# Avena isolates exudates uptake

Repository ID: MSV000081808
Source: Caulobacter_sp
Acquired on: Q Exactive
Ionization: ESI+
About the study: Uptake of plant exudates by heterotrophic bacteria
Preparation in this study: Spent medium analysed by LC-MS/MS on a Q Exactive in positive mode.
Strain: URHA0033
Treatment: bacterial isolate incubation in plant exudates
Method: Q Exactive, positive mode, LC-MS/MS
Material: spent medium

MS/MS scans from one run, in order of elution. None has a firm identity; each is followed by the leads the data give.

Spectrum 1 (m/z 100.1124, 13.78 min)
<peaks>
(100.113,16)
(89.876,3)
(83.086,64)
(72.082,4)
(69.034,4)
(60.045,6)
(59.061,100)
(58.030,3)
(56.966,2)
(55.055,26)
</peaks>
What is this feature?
Low-mass fragments fit 83.086 C6H11+, 55.055 C4H7+.

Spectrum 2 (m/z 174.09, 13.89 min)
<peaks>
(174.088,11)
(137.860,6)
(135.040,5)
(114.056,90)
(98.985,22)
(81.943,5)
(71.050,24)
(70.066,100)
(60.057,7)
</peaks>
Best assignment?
Low-mass fragments fit 71.050 C4H7O+, 70.066 C4H8N+.

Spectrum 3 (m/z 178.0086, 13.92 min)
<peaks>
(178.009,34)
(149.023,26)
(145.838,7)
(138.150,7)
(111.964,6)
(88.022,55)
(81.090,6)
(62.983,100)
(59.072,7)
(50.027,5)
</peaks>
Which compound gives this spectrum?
Reads as inorganic or metal-containing ion. A better scan would help confirm this. (p = 0.78)

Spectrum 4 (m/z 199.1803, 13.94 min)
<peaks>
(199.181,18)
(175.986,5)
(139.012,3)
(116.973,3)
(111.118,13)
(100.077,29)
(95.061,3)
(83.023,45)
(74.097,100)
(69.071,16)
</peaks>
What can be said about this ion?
Low-mass fragments fit 111.118 C8H15+, 100.077 C5H10NO+, 74.097 C4H12N+, 69.071 C5H9+.

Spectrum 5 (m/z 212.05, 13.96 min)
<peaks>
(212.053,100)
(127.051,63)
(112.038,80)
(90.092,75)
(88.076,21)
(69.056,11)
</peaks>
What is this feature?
Low-mass fragments fit 127.051 C5H7N2O2+.

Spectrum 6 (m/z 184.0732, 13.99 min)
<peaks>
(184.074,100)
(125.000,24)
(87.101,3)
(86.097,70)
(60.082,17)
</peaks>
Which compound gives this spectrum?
Low-mass fragments fit 86.097 C5H12N+, 60.082 C3H10N+.

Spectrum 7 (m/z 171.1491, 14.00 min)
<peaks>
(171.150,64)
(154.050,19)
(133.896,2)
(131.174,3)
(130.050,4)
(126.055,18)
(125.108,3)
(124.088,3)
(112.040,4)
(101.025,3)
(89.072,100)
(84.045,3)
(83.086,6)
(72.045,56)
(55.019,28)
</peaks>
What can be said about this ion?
Low-mass fragments fit 89.072 C3H9N2O+, 83.086 C6H11+, 72.045 C3H6NO+, 55.019 C3H3O+.

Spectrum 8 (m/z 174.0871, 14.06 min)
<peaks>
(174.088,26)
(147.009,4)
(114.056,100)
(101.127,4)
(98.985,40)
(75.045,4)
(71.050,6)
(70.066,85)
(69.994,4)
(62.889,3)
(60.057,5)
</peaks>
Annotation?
Low-mass fragments fit 114.056 C5H8NO2+, 71.050 C4H7O+, 70.066 C4H8N+.
